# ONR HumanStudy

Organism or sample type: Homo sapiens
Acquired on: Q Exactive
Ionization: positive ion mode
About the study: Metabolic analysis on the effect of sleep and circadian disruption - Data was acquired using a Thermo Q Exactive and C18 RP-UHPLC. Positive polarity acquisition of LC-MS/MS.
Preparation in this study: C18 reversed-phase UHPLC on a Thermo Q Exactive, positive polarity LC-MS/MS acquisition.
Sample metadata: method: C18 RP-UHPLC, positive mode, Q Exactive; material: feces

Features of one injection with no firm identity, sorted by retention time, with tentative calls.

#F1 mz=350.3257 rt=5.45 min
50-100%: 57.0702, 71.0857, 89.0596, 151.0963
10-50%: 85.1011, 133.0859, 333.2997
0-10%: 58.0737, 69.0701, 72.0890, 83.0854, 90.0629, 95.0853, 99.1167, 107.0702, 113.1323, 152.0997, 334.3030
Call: [M+NH4]+ of C19H40O4; a weak lead is 2-[2-(2-tridecoxyethoxy)ethoxy]ethanol, CCCCCCCCCCCCCOCCOCCOCCO or something close to it. Likely class: Organooxygen compounds.
Annotated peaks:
  57.0702 C4H9+
  71.0857 C5H11+
  85.1011 C6H13+
  99.1167 C7H15+
  107.0702 C4H11O3+
  151.0963 C6H15O4+
  333.2997 C19H41O4+ (loss of NH3)
Structure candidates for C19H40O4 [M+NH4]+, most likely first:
  59% 2-[2-(2-tridecoxyethoxy)ethoxy]ethanol, CCCCCCCCCCCCCOCCOCCOCCO
  7% 2-[2-[2-(11-methyldodecoxy)ethoxy]ethoxy]ethanol, CC(C)CCCCCCCCCCOCCOCCOCCO
  34% none of these

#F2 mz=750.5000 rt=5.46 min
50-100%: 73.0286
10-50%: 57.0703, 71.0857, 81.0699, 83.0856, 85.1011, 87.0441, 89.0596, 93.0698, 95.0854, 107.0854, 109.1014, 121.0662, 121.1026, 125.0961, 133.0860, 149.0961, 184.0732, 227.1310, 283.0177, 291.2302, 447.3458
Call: Tentative composition C38H72NO13+. Likely class: Phenol ethers. This scan alone may not settle the call.
Annotated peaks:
  57.0703 C4H9+
  71.0857 C5H11+
  73.0286 C3H5O2+
  81.0699 C6H9+
  83.0856 C6H11+
  85.1011 C6H13+
  87.0441 C4H7O2+
  89.0596 C4H9O2+
  93.0698 C7H9+
  95.0854 C7H11+
  107.0854 C8H11+
  109.1014 C8H13+
  133.0860 C6H13O3+
  149.0961 C10H13O+
  291.2302 C19H31O2+

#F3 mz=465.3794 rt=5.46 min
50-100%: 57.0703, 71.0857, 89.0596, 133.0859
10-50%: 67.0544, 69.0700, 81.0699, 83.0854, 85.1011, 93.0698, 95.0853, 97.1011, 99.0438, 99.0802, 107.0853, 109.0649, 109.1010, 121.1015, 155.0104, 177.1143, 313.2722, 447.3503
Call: Tentative composition C25H53O7+. Another ion of the same compound would help confirm this.
Annotated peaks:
  57.0703 C4H9+
  67.0544 C5H7+
  69.0700 C5H9+
  71.0857 C5H11+
  81.0699 C6H9+
  83.0854 C6H11+
  85.1011 C6H13+
  93.0698 C7H9+
  95.0853 C7H11+
  97.1011 C7H13+
  99.0438 C5H7O2+
  99.0802 C6H11O+
  107.0853 C8H11+
  109.0649 C7H9O+
  109.1010 C8H13+
  121.1015 C9H13+

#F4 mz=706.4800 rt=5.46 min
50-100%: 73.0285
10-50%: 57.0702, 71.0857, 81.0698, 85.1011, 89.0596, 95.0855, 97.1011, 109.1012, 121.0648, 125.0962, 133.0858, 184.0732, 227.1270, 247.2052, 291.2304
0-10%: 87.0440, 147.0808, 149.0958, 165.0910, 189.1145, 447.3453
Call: Small ions: 109.1012 C8H13+, 97.1011 C7H13+, 95.0855 C7H11+, 89.0596 C4H9O2+, 87.0440 C4H7O2+, 85.1011 C6H13+, 81.0698 C6H9+, 73.0285 C3H5O2+, 71.0857 C5H11+, 57.0702 C4H9+. No formula scored well. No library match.

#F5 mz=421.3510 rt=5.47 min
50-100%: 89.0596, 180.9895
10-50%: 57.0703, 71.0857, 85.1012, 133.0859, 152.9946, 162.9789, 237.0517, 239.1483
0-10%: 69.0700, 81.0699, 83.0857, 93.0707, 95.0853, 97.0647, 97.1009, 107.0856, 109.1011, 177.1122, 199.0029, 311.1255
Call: Likely formula C23H48O6 ([M+H]+, ion C23H49O6+). Likely class: Organooxygen compounds.
Annotated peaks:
  57.0703 C4H9+
  69.0700 C5H9+
  71.0857 C5H11+
  81.0699 C6H9+
  83.0857 C6H11+
  85.1012 C6H13+
  93.0707 C7H9+
  95.0853 C7H11+
  97.0647 C6H9O+
  97.1009 C7H13+
  107.0856 C8H11+
  109.1011 C8H13+
  239.1483 C10H23O6+
Structure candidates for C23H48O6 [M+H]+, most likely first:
  30% 2-[2-[2-[2-(2-tridecoxyethoxy)ethoxy]ethoxy]ethoxy]ethanol, CCCCCCCCCCCCCOCCOCCOCCOCCOCCO
  70% none of these

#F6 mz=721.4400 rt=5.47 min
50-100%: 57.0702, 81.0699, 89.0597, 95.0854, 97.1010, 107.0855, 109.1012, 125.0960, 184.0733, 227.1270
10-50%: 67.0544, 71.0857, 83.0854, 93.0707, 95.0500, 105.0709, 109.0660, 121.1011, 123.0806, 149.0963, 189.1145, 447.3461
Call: Small ions: 121.1011 C9H13+, 109.1012 C8H13+, 109.0660 C7H9O+, 107.0855 C8H11+, 105.0709 C8H9+, 97.1010 C7H13+, 95.0854 C7H11+, 95.0500 C6H7O+, 93.0707 C7H9+, 89.0597 C4H9O2+, 83.0854 C6H11+, 81.0699 C6H9+, 71.0857 C5H11+, 67.0544 C5H7+, 57.0702 C4H9+. No formula scored well. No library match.

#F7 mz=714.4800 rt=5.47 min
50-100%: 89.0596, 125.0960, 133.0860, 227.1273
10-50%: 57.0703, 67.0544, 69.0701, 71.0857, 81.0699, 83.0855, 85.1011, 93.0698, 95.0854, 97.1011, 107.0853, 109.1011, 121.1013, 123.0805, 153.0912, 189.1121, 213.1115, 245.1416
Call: Small ions: 121.1013 C9H13+, 109.1011 C8H13+, 107.0853 C8H11+, 97.1011 C7H13+, 95.0854 C7H11+, 93.0698 C7H9+, 89.0596 C4H9O2+, 85.1011 C6H13+, 83.0855 C6H11+, 81.0699 C6H9+, 71.0857 C5H11+, 69.0701 C5H9+, 67.0544 C5H7+, 57.0703 C4H9+. Candidate ion formulas, none certain: C38H68NO11+ 0.11. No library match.

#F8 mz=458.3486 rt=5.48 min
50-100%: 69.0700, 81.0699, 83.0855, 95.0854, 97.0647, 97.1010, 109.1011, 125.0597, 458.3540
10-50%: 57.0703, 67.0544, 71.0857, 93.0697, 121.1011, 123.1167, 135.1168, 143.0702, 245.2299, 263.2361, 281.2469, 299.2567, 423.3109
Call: Losses from the precursor: H2O + NH3 to 423.3109. Small ions: 135.1168 C10H15+, 123.1167 C9H15+, 121.1011 C9H13+, 109.1011 C8H13+, 97.1010 C7H13+, 95.0854 C7H11+, 93.0697 C7H9+, 83.0855 C6H11+, 81.0699 C6H9+, 71.0857 C5H11+, 69.0700 C5H9+, 67.0544 C5H7+, 57.0703 C4H9+. Candidate ion formulas, none certain: C25H48NO6+ 0.45. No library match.

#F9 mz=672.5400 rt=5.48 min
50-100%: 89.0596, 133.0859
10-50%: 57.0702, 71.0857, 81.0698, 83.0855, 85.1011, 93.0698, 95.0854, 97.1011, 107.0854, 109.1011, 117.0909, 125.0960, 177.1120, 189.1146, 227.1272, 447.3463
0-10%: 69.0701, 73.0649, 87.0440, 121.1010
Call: [M+NH4]+ of C38H70O8; a weak lead is CCCCCCCCCCCCCCCCCCc1ccc(OCCOCCOCCOCCOCCOCCOCCO)cc1 or something close to it.
Annotated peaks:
  57.0702 C4H9+
  69.0701 C5H9+
  71.0857 C5H11+
  73.0649 C4H9O+
  81.0698 C6H9+
  83.0855 C6H11+
  85.1011 C6H13+
  87.0440 C4H7O2+
  93.0698 C7H9+
  95.0854 C7H11+
  97.1011 C7H13+
  107.0854 C8H11+
  109.1011 C8H13+
  117.0909 C6H13O2+
  121.1010 C9H13+
  227.1272 C12H19O4+
Structure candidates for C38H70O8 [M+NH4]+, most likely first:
  26% CCCCCCCCCCCCCCCCCCc1ccc(OCCOCCOCCOCCOCCOCCOCCO)cc1
  5% CCCCCCCCCOCCOCCOCCOCCOCCOCCOCCOc1ccc(CCCCCCCCC)cc1 (in silico)
  69% none of these

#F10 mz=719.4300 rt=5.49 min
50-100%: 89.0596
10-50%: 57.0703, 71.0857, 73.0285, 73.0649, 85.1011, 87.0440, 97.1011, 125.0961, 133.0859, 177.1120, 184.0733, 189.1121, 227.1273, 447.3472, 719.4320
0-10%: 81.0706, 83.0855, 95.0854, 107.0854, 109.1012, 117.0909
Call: Small ions: 109.1012 C8H13+, 107.0854 C8H11+, 97.1011 C7H13+, 95.0854 C7H11+, 89.0596 C4H9O2+, 87.0440 C4H7O2+, 85.1011 C6H13+, 83.0855 C6H11+, 81.0706 C6H9+, 73.0285 C3H5O2+, 71.0857 C5H11+, 57.0703 C4H9+. No formula scored well. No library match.

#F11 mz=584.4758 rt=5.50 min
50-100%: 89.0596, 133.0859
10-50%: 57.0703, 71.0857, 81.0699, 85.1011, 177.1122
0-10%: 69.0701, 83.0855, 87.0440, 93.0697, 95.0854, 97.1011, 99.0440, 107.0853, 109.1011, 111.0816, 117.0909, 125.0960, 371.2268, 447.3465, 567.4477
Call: [M+NH4]+ of C30H62O9; a weak lead is CCCCCCCCCCCCCCOCCOCCOCCOCCOCCOCCOCCOCCO or something close to it. Likely class: Organooxygen compounds.
Annotated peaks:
  57.0703 C4H9+
  69.0701 C5H9+
  71.0857 C5H11+
  81.0699 C6H9+
  83.0855 C6H11+
  85.1011 C6H13+
  87.0440 C4H7O2+
  89.0596 C4H9O2+
  93.0697 C7H9+
  95.0854 C7H11+
  97.1011 C7H13+
  99.0440 C5H7O2+
  107.0853 C8H11+
  109.1011 C8H13+
  111.0816 C7H11O+
  117.0909 C6H13O2+
  133.0859 C6H13O3+
  177.1122 C8H17O4+
  371.2268 C16H35O9+
  567.4477 C30H63O9+ (loss of NH3)
Structure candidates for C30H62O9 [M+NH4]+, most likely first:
  38% CCCCCCCCCCCCCCOCCOCCOCCOCCOCCOCCOCCOCCO
  62% none of these

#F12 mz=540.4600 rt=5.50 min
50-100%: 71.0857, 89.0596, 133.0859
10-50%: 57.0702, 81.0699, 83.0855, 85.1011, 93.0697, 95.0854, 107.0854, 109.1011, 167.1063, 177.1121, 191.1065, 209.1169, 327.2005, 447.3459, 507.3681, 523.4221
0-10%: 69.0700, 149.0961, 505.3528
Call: Tentative composition C32H62NO5+. The call may need more than this one scan.
Annotated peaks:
  57.0702 C4H9+
  69.0700 C5H9+
  71.0857 C5H11+
  81.0699 C6H9+
  83.0855 C6H11+
  85.1011 C6H13+
  93.0697 C7H9+
  95.0854 C7H11+
  107.0854 C8H11+
  109.1011 C8H13+
  149.0961 C10H13O+
  167.1063 C10H15O2+
  191.1065 C12H15O2+
  209.1169 C12H17O3+

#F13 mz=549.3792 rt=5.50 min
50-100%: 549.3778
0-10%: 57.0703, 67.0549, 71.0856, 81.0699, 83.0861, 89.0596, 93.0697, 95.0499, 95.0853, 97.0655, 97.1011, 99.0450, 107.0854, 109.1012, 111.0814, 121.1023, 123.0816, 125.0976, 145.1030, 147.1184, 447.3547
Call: Candidate ion formulas, none certain: C32H53O7+ 0.64. If right, neutral C32H52O7, [M+H]+. Assuming C32H53O7+: fragments: 121.1023 C9H13+, 111.0814 C7H11O+, 109.1012 C8H13+, 107.0854 C8H11+, 99.0450 C5H7O2+, 97.1011 C7H13+, 97.0655 C6H9O+, 95.0853 C7H11+, 95.0499 C6H7O+, 93.0697 C7H9+, 83.0861 C6H11+, 81.0699 C6H9+, 71.0856 C5H11+, 67.0549 C5H7+, 57.0703 C4H9+. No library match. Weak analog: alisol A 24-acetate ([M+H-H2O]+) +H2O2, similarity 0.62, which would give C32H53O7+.

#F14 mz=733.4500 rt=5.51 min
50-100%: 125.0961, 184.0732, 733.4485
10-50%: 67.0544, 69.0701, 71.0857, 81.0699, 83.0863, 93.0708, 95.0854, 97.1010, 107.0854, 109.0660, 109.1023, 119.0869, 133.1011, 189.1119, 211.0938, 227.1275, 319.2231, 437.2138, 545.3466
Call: Small ions: 133.1011 C10H13+, 109.1023 C8H13+, 109.0660 C7H9O+, 107.0854 C8H11+, 97.1010 C7H13+, 95.0854 C7H11+, 93.0708 C7H9+, 83.0863 C6H11+, 81.0699 C6H9+, 71.0857 C5H11+, 69.0701 C5H9+, 67.0544 C5H7+. No formula scored well. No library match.

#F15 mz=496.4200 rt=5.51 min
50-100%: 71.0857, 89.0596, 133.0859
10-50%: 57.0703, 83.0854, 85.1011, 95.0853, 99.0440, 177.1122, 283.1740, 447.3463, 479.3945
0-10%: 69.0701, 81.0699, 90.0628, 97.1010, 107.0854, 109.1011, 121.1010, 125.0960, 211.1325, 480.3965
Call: [M+NH4]+ of C26H54O7; a weak lead is 3,6,9,12,15,18-Hexaoxadotriacontan-1-ol, CCCCCCCCCCCCCCOCCOCCOCCOCCOCCOCCO or something close to it.
Annotated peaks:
  57.0703 C4H9+
  69.0701 C5H9+
  71.0857 C5H11+
  81.0699 C6H9+
  83.0854 C6H11+
  85.1011 C6H13+
  95.0853 C7H11+
  97.1010 C7H13+
  99.0440 C5H7O2+
  107.0854 C8H11+
  109.1011 C8H13+
  121.1010 C9H13+
  211.1325 C12H19O3+
  283.1740 C12H27O7+
  479.3945 C26H55O7+ (loss of NH3)
Structure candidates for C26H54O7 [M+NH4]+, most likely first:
  64% 3,6,9,12,15,18-Hexaoxadotriacontan-1-ol, CCCCCCCCCCCCCCOCCOCCOCCOCCOCCOCCO
  36% none of these

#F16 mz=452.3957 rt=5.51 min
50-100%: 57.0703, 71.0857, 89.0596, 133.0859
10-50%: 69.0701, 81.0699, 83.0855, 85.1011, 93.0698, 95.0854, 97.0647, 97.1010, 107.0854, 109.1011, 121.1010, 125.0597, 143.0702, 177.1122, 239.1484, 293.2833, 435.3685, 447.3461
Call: [M+NH4]+ of C24H50O6; a weak lead is CCCCCCCCCCCCCCOCCOCCOCCOCCOCCO or something close to it. Likely class: Organooxygen compounds.
Annotated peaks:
  57.0703 C4H9+
  69.0701 C5H9+
  71.0857 C5H11+
  81.0699 C6H9+
  83.0855 C6H11+
  85.1011 C6H13+
  93.0698 C7H9+
  95.0854 C7H11+
  97.0647 C6H9O+
  97.1010 C7H13+
  107.0854 C8H11+
  109.1011 C8H13+
  121.1010 C9H13+
  125.0597 C7H9O2+
  143.0702 C7H11O3+
  239.1484 C10H23O6+
  435.3685 C24H51O6+ (loss of NH3)
Structure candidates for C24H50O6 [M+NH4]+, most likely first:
  51% CCCCCCCCCCCCCCOCCOCCOCCOCCOCCO
  49% none of these

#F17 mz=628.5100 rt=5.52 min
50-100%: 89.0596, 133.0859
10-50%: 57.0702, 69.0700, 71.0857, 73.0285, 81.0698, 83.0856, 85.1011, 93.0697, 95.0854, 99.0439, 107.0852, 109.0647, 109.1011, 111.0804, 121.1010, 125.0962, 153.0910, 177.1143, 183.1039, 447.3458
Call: Small ions: 121.1010 C9H13+, 109.1011 C8H13+, 107.0852 C8H11+, 95.0854 C7H11+, 93.0697 C7H9+, 89.0596 C4H9O2+, 85.1011 C6H13+, 83.0856 C6H11+, 81.0698 C6H9+, 73.0285 C3H5O2+, 71.0857 C5H11+, 69.0700 C5H9+, 57.0702 C4H9+. No formula scored well. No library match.

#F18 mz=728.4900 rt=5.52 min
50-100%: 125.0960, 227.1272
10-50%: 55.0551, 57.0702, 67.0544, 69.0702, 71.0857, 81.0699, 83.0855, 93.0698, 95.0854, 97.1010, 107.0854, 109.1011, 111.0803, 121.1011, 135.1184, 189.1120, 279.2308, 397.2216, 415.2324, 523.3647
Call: Tentative composition C39H70NO11+.
Annotated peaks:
  55.0551 C4H7+
  57.0702 C4H9+
  67.0544 C5H7+
  69.0702 C5H9+
  71.0857 C5H11+
  81.0699 C6H9+
  83.0855 C6H11+
  93.0698 C7H9+
  95.0854 C7H11+
  97.1010 C7H13+
  107.0854 C8H11+
  109.1011 C8H13+
  111.0803 C7H11O+
  121.1011 C9H13+
  189.1120 C9H17O4+
  227.1272 C12H19O4+
  279.2308 C18H31O2+
  397.2216 C21H33O7+
  415.2324 C21H35O8+
  523.3647 C30H51O7+

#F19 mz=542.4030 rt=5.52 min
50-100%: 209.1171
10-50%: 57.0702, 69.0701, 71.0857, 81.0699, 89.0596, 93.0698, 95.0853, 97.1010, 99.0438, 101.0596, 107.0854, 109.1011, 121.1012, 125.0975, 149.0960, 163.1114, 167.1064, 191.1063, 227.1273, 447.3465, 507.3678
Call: Losses from the precursor: H2O + NH3 to 507.3678. Small ions: 121.1012 C9H13+, 109.1011 C8H13+, 107.0854 C8H11+, 97.1010 C7H13+, 95.0853 C7H11+, 93.0698 C7H9+, 89.0596 C4H9O2+, 81.0699 C6H9+, 71.0857 C5H11+, 69.0701 C5H9+, 57.0702 C4H9+. Candidate ion formulas, none certain: C30H56NO7+ 0.38. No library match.

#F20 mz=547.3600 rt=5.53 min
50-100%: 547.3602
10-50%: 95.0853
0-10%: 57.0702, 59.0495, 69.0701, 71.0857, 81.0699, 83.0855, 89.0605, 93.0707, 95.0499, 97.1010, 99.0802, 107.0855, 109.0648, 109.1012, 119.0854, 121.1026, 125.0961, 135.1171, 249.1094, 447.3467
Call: Likely formula C27H56O8 ([M+K]+, ion C27H56KO8+). Another ion of the same compound would help confirm this.
Annotated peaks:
  57.0702 C4H9+
  59.0495 C3H7O+
  69.0701 C5H9+
  71.0857 C5H11+
  81.0699 C6H9+
  83.0855 C6H11+
  93.0707 C7H9+
  95.0499 C6H7O+
  95.0853 C7H11+
  97.1010 C7H13+
  99.0802 C6H11O+
  107.0855 C8H11+
  109.0648 C7H9O+
  109.1012 C8H13+
  119.0854 C9H11+
  135.1171 C10H15+
  547.3602 precursor

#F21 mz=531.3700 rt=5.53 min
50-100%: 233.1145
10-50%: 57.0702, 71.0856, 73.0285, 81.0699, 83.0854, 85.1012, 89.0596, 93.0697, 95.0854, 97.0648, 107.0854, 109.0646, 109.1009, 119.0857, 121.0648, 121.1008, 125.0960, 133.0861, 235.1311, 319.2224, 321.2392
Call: Tentative composition C28H52NO8+. The selected precursor is its M+1 isotope peak.

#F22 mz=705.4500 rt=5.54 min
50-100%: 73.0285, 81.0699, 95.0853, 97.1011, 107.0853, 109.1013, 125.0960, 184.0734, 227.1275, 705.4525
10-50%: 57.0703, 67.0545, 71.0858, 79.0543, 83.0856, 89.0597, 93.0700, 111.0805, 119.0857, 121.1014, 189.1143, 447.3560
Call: Small ions: 121.1014 C9H13+, 119.0857 C9H11+, 109.1013 C8H13+, 107.0853 C8H11+, 97.1011 C7H13+, 95.0853 C7H11+, 93.0700 C7H9+, 89.0597 C4H9O2+, 83.0856 C6H11+, 81.0699 C6H9+, 79.0543 C6H7+, 73.0285 C3H5O2+, 71.0858 C5H11+, 67.0545 C5H7+, 57.0703 C4H9+. No formula scored well. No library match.
